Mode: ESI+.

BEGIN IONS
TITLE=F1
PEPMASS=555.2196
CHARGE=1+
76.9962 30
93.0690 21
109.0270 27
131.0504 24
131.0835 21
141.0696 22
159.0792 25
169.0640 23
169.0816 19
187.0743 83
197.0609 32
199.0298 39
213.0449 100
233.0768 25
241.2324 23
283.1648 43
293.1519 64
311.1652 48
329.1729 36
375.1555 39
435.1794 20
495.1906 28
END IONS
Likely formula C28H36O10 ([M+Na]+, ion C28H36NaO10+). Confidence 0.93. tR 4.0 min.
Peaks: 375.1555 C22H24NaO4+; 311.1652 C20H23O3+; 283.1648 C17H24NaO2+; 233.0768 C11H14NaO4+; 197.0609 C13H9O2+; 141.0696 C11H9+; 131.0504 C9H7O+

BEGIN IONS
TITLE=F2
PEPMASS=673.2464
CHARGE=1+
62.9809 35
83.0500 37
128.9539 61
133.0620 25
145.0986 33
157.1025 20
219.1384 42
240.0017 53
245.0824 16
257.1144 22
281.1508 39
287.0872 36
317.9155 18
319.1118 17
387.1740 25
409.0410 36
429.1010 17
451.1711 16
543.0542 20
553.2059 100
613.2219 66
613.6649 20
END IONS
Tentative composition C32H42NaO14+. Confidence 0.81. tR 3.9 min.
Peaks: 613.2219 C30H38NaO12+; 387.1740 C20H28NaO6+; 281.1508 C17H22NaO2+; 257.1144 C14H18NaO3+; 245.0824 C14H13O4+; 219.1384 C14H19O2+; 157.1025 C12H13+; 133.0620 C7H10NaO+; 83.0500 C5H7O+

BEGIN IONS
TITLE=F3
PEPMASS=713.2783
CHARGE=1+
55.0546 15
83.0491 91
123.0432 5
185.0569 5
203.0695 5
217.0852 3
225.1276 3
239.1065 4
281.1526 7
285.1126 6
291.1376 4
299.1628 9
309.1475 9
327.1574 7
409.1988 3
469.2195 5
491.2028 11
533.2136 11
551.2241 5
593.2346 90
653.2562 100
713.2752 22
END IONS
Likely C=C1C(OC(C)=O)C(OC(=O)C(C)=CC)C(=O)C(C)(C)C=CC(C)C(=O)C2(OC(C)=O)CC(C)(OC(C)=O)C(OC(C)=O)C2C1OC(C)=O or a close isomer (C35H46O14, [M+Na]+). Likely class: Prenol lipids. Confidence 0.70. tR 5.5 min.
Ranked candidates for C35H46O14 [M+Na]+: C=C1C(OC(C)=O)C(OC(=O)C(C)=CC)C(=O)C(C)(C)C=CC(C)C(=O)C2(OC(C)=O)CC(C)(OC(C)=O)C(OC(C)=O)C2C1OC(C)=O (0.10); C=C1C(OC(=O)C(C)=CC)C(OC(C)=O)C(=O)C(C)(C)C=CC(C)C(=O)C2(OC(C)=O)CC(C)(OC(C)=O)C(OC(C)=O)C2C1OC(C)=O (0.04); other (0.86)
Peaks: 713.2752 C35H46NaO14+ (precursor); 653.2562 C33H42NaO12+; 551.2241 C29H36NaO9+; 533.2136 C29H34NaO8+; 285.1126 C17H17O4+; 185.0569 C10H10NaO2+; 83.0491 C5H7O+; 55.0546 C4H7+

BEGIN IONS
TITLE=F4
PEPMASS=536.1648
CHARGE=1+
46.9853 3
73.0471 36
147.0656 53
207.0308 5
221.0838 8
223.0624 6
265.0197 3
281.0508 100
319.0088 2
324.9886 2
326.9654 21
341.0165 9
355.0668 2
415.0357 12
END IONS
Reads as siloxane background ion. Confidence 0.95. tR 0.7 min.

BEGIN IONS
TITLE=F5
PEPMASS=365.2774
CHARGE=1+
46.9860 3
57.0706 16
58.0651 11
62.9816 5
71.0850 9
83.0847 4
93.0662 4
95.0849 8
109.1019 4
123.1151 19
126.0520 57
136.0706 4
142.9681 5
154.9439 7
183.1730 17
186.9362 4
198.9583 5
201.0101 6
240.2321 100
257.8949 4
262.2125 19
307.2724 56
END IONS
Likely Lauramidopropyl betaine, CCCCCCCCCCCC(=O)NCCC[N+](C)(C)CC(=O)[O-] or a close isomer (C19H38N2O3, [M+Na]+). Confidence 0.84. tR 2.3 min.
Ranked candidates for C19H38N2O3 [M+Na]+: Lauramidopropyl betaine, CCCCCCCCCCCC(=O)NCCC[N+](C)(C)CC(=O)[O-] (0.84); other (0.16)
Peaks: 262.2125 C15H29NNaO+; 240.2321 C15H30NO+; 183.1730 C12H23O+; 126.0520 C4H9NNaO2+; 95.0849 C7H11+; 83.0847 C6H11+; 71.0850 C5H11+; 58.0651 C3H8N+; 57.0706 C4H9+

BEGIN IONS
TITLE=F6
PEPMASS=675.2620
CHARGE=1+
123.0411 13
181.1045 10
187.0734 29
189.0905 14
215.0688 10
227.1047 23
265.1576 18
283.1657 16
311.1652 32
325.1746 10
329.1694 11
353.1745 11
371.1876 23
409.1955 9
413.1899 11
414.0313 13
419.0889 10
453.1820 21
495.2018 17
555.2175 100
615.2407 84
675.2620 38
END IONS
Tentative composition C32H44NaO14+. Confidence 0.66. tR 6.7 min.
Peaks: 675.2620 C32H44NaO14+ (precursor); 615.2407 C30H40NaO12+; 495.2018 C26H32NaO8+; 413.1899 C22H30NaO6+; 409.1955 C23H30NaO5+; 329.1694 C18H26NaO4+; 325.1746 C19H26NaO3+; 311.1652 C20H23O3+; 283.1657 C17H24NaO2+; 189.0905 C12H13O2+; 187.0734 C10H12NaO2+; 123.0411 C5H8NaO2+

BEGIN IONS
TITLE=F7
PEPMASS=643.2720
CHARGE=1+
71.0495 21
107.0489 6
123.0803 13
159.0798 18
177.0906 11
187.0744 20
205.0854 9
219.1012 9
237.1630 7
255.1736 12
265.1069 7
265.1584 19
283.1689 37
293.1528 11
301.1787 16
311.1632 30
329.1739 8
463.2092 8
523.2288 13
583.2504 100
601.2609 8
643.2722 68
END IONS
Likely C=C1C(OC(C)=O)C(OC(=O)C(C)C)C(=O)C(C)(C)C=CC(C)C(=O)C2(OC(C)=O)CC(C)C(OC(C)=O)C2C1OC(C)=O or a close isomer (C32H44O12, [M+Na]+). Confidence 0.79. tR 5.8 min.
Ranked candidates for C32H44O12 [M+Na]+: C=C1C(OC(C)=O)C(OC(=O)C(C)C)C(=O)C(C)(C)C=CC(C)C(=O)C2(OC(C)=O)CC(C)C(OC(C)=O)C2C1OC(C)=O (0.22); C=C1C(OC(C)=O)CC(=O)C(C)(C)C=CC(C)C(=O)C2(OC(C)=O)CC(C)(OC(=O)C(C)C)C(OC(C)=O)C2C1OC(C)=O (0.04); other (0.74)
Peaks: 643.2722 C32H44NaO12+ (precursor); 601.2609 C30H42NaO11+; 583.2504 C30H40NaO10+; 463.2092 C26H32NaO6+; 177.0906 C11H13O2+; 159.0798 C11H11O+; 123.0803 C8H11O+; 107.0489 C7H7O+; 71.0495 C4H7O+

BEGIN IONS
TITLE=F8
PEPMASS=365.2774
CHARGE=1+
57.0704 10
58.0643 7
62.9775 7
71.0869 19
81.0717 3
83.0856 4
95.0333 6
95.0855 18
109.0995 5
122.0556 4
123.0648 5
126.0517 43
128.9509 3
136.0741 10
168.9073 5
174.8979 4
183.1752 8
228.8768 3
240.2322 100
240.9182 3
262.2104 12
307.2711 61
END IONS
Likely Lauramidopropyl betaine, CCCCCCCCCCCC(=O)NCCC[N+](C)(C)CC(=O)[O-] or a close isomer (C19H38N2O3, [M+Na]+). Confidence 0.84. tR 0.6 min.
Ranked candidates for C19H38N2O3 [M+Na]+: Lauramidopropyl betaine, CCCCCCCCCCCC(=O)NCCC[N+](C)(C)CC(=O)[O-] (0.84); other (0.16)
Peaks: 307.2711 C17H36N2NaO+; 240.2322 C15H30NO+; 183.1752 C12H23O+; 126.0517 C4H9NNaO2+; 95.0855 C7H11+; 71.0869 C5H11+; 58.0643 C3H8N+; 57.0704 C4H9+

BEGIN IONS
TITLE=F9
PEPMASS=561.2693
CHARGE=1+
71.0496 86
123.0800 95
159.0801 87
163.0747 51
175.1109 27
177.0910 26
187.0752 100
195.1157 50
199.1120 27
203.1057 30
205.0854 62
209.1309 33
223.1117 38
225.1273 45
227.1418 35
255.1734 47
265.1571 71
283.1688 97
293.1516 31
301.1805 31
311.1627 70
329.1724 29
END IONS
Tentative composition C30H41O10+. Confidence 0.84. tR 5.8 min.
Peaks: 329.1724 C20H25O4+; 311.1627 C20H23O3+; 301.1805 C19H25O3+; 293.1516 C20H21O2+; 283.1688 C19H23O2+; 265.1571 C19H21O+; 255.1734 C18H23O+; 227.1418 C16H19O+; 225.1273 C16H17O+; 223.1117 C16H15O+; 209.1309 C16H17+; 205.0854 C12H13O3+; 203.1057 C13H15O2+; 199.1120 C14H15O+; 195.1157 C15H15+; 187.0752 C12H11O2+; 177.0910 C11H13O2+; 175.1109 C12H15O+; 163.0747 C10H11O2+; 159.0801 C11H11O+; 123.0800 C8H11O+; 71.0496 C4H7O+

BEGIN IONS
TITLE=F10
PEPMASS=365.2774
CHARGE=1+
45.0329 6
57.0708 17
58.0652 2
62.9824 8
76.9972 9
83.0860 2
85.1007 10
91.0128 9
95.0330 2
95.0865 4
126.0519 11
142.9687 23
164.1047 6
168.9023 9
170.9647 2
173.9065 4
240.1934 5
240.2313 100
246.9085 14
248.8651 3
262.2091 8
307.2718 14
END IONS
[M+Na]+ of C19H38N2O3; a weak lead is Lauramidopropyl betaine, CCCCCCCCCCCC(=O)NCCC[N+](C)(C)CC(=O)[O-] or something close to it. Confidence 0.62. tR 3.1 min.
Ranked candidates for C19H38N2O3 [M+Na]+: Lauramidopropyl betaine, CCCCCCCCCCCC(=O)NCCC[N+](C)(C)CC(=O)[O-] (0.62); other (0.38)
Peaks: 240.2313 C15H30NO+; 164.1047 C8H15NNaO+; 126.0519 C4H9NNaO2+; 95.0865 C7H11+; 85.1007 C6H13+; 57.0708 C4H9+; 45.0329 C2H5O+

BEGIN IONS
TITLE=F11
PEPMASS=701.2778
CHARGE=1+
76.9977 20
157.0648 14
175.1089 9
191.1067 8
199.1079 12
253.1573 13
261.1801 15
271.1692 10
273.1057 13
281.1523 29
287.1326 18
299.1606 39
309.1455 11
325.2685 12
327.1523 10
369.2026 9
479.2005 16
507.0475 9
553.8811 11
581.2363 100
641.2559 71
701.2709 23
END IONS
Tentative composition C34H46NaO14+. Confidence 0.78. tR 5.1 min.
Peaks: 701.2709 C34H46NaO14+ (precursor); 641.2559 C32H42NaO12+; 479.2005 C26H32NaO7+; 325.2685 C18H38NaO3+; 299.1606 C17H24NaO3+; 287.1326 C10H23O9+; 261.1801 C15H26NaO2+; 199.1079 C12H16NaO+; 191.1067 C12H15O2+; 175.1089 C10H16NaO+; 157.0648 C11H9O+

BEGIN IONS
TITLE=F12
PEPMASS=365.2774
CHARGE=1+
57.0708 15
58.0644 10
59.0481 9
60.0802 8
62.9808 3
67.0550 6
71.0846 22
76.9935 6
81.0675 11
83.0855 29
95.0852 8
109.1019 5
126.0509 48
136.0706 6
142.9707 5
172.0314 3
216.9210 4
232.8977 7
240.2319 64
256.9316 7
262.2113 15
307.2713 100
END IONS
Likely Lauramidopropyl betaine, CCCCCCCCCCCC(=O)NCCC[N+](C)(C)CC(=O)[O-] or a close isomer (C19H38N2O3, [M+Na]+). Confidence 0.83. tR 5.0 min.
Ranked candidates for C19H38N2O3 [M+Na]+: Lauramidopropyl betaine, CCCCCCCCCCCC(=O)NCCC[N+](C)(C)CC(=O)[O-] (0.83); other (0.17)
Peaks: 307.2713 C17H36N2NaO+; 240.2319 C15H30NO+; 109.1019 C8H13+; 95.0852 C7H11+; 83.0855 C6H11+; 71.0846 C5H11+; 67.0550 C5H7+; 60.0802 C3H10N+; 59.0481 C3H7O+; 58.0644 C3H8N+; 57.0708 C4H9+

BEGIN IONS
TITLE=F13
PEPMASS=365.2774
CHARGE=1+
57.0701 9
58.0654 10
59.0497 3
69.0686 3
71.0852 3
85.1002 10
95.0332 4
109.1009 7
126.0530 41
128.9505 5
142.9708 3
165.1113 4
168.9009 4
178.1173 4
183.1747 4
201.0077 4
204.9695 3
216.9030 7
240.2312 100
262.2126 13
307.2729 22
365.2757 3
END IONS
Likely Lauramidopropyl betaine, CCCCCCCCCCCC(=O)NCCC[N+](C)(C)CC(=O)[O-] or a close isomer (C19H38N2O3, [M+Na]+). Confidence 0.83. tR 5.5 min.
Ranked candidates for C19H38N2O3 [M+Na]+: Lauramidopropyl betaine, CCCCCCCCCCCC(=O)NCCC[N+](C)(C)CC(=O)[O-] (0.83); other (0.17)
Peaks: 365.2757 C19H38N2NaO3+ (precursor); 262.2126 C15H29NNaO+; 240.2312 C15H30NO+; 183.1747 C12H23O+; 126.0530 C4H9NNaO2+; 109.1009 C8H13+; 85.1002 C6H13+; 58.0654 C3H8N+; 57.0701 C4H9+

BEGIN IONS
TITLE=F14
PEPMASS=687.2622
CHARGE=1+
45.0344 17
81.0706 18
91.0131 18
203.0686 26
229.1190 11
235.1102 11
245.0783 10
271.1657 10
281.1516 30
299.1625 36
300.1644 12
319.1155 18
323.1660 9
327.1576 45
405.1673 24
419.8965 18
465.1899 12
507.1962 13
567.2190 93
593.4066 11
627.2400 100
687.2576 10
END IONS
Tentative composition C33H44NaO14+. Confidence 0.77. tR 4.1 min.
Peaks: 687.2576 C33H44NaO14+ (precursor); 627.2400 C31H40NaO12+; 507.1962 C27H32NaO8+; 323.1660 C21H23O3+; 271.1657 C16H24NaO2+; 245.0783 C12H14NaO4+; 229.1190 C13H18NaO2+; 81.0706 C6H9+; 45.0344 C2H5O+

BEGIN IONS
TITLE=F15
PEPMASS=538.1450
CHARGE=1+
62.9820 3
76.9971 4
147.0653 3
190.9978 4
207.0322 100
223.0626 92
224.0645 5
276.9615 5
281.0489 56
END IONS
Reads as siloxane background ion. Confidence 0.95. tR 1.1 min.

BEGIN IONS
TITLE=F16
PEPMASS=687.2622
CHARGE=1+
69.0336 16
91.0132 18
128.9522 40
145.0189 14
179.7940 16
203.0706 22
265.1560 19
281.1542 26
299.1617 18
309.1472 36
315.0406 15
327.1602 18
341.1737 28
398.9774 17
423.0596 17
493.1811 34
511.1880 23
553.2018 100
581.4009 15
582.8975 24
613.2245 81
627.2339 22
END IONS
Tentative composition C33H44NaO14+. Confidence 0.77. tR 5.1 min.
Peaks: 493.1811 C26H30NaO8+; 423.0596 C18H15O12+; 398.9774 C12H8NaO14+; 327.1602 C20H23O4+; 281.1542 C19H21O2+; 265.1560 C17H22NaO+; 203.0706 C12H11O3+; 69.0336 C4H5O+

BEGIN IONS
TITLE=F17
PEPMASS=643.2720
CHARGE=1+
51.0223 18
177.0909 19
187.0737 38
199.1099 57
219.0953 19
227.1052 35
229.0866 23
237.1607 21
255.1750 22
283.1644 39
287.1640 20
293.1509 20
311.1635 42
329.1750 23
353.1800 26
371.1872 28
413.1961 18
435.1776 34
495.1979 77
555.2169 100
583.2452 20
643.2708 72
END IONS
Tentative composition C32H44NaO12+. This scan alone may not settle the call. Confidence 0.78. tR 6.2 min.
Peaks: 643.2708 C32H44NaO12+ (precursor); 555.2169 C28H36NaO10+; 495.1979 C26H32NaO8+; 435.1776 C24H28NaO6+; 371.1872 C22H27O5+; 353.1800 C15H29O9+; 283.1644 C17H24NaO2+; 255.1750 C18H23O+; 229.0866 C14H13O3+; 177.0909 C11H13O2+; 51.0223 C4H3+

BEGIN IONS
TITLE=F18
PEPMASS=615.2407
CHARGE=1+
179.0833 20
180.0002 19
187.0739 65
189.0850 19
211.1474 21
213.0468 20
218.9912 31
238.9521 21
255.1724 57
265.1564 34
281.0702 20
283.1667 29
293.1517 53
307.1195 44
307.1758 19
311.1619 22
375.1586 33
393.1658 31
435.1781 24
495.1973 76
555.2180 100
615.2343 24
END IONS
Tentative composition C30H40NaO12+. Confidence 0.78. tR 5.2 min.
Ranked candidates for C30H40O12 [M+Na]+: Esulatin B, C=C1C(OC(C)=O)CC(=O)C(C)(C)C=CC(C)C(=O)C2(OC(C)=O)CC(C)(OC(C)=O)C(OC(C)=O)C2C1OC(C)=O (0.32); C=C1C(OC(C)=O)C(OC(C)=O)C(=O)C(C)(C)C=CC(C)C(=O)C2(OC(C)=O)CC(C)C(OC(C)=O)C2C1OC(C)=O (0.04); other (0.64)
Peaks: 615.2343 C30H40NaO12+ (precursor); 555.2180 C28H36NaO10+; 435.1781 C24H28NaO6+; 375.1586 C22H24NaO4+; 307.1758 C14H27O7+; 307.1195 C16H19O6+

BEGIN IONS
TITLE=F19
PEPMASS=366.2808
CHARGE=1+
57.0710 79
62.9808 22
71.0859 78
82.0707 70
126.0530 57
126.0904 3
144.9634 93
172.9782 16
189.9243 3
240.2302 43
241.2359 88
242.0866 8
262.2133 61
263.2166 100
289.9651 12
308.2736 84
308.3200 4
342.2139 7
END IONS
Tentative composition C19H38N2NaO3+. What was isolated is the M+1 isotope of that ion. tR 4.0 min.

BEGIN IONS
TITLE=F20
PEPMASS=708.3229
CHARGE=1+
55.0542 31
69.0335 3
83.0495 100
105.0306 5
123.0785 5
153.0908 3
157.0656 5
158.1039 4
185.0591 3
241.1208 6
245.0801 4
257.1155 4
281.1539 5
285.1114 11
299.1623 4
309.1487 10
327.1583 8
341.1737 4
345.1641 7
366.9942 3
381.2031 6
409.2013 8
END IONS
[M+NH4]+ of C35H46O14; a weak lead is C=C1C(OC(C)=O)C(OC(=O)C(C)=CC)C(=O)C(C)(C)C=CC(C)C(=O)C2(OC(C)=O)CC(C)(OC(C)=O)C(OC(C)=O)C2C1OC(C)=O or something close to it. This ion alone may not settle the call. Confidence 0.63. tR 5.7 min.
Peaks: 409.2013 C25H29O5+; 381.2031 C24H29O4+; 345.1641 C27H21+; 341.1737 C21H25O4+; 327.1583 C20H23O4+; 309.1487 C20H21O3+; 299.1623 C19H23O3+; 285.1114 C17H17O4+; 281.1539 C19H21O2+; 241.1208 C16H17O2+; 157.0656 C11H9O+; 83.0495 C5H7O+; 55.0542 C4H7+

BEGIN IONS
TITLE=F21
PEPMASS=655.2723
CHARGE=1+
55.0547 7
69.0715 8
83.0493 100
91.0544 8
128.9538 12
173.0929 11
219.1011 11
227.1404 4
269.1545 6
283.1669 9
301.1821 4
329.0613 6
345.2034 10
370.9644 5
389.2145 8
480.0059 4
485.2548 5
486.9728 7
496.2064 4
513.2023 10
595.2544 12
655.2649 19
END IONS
Likely formula C33H44O12 ([M+Na]+, ion C33H44NaO12+). This scan alone may not settle the call. Confidence 0.92. tR 6.7 min.
Peaks: 655.2649 C33H44NaO12+ (precursor); 301.1821 C19H25O3+; 269.1545 C18H21O2+; 227.1404 C14H20NaO+; 173.0929 C10H14NaO+; 91.0544 C7H7+; 83.0493 C5H7O+; 55.0547 C4H7+

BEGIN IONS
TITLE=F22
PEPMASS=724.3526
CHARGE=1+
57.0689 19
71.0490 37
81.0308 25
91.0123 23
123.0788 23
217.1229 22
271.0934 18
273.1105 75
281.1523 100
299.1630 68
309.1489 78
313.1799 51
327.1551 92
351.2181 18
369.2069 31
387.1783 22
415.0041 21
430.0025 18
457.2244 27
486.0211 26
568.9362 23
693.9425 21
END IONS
Tentative composition C36H54NO14+. Confidence 0.57. tR 6.4 min.
Peaks: 387.1783 C22H27O6+; 369.2069 C23H29O4+; 351.2181 C20H31O5+; 313.1799 C20H25O3+; 309.1489 C20H21O3+; 299.1630 C19H23O3+; 281.1523 C19H21O2+; 273.1105 C16H17O4+; 217.1229 C14H17O2+; 71.0490 C4H7O+; 57.0689 C4H9+

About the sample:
Sample origin: Euphorbia amygdaloides ssp semiperfoliata
Study design: Supercritical fluid chromatography MS/MS of an extract and fractions from the plant Euphorbia amygdaloides ssp semiperfoliata collected in Corsica. The data characterise diterpene content of the extract and its fractions.
Preparation in this study: Plant extract and fractions analysed by supercritical fluid chromatography (CO2 with ethanol) on an Agilent 6540 QTOF.
Run details: method: SFC-QTOF MS/MS, Agilent 6540, CO2 with ethanol
Title: SFC-MS/MS of extract and fractions from Euphorbia amygdaloides ssp semiperfoliata (Euphorbiaceae, plant)
Repository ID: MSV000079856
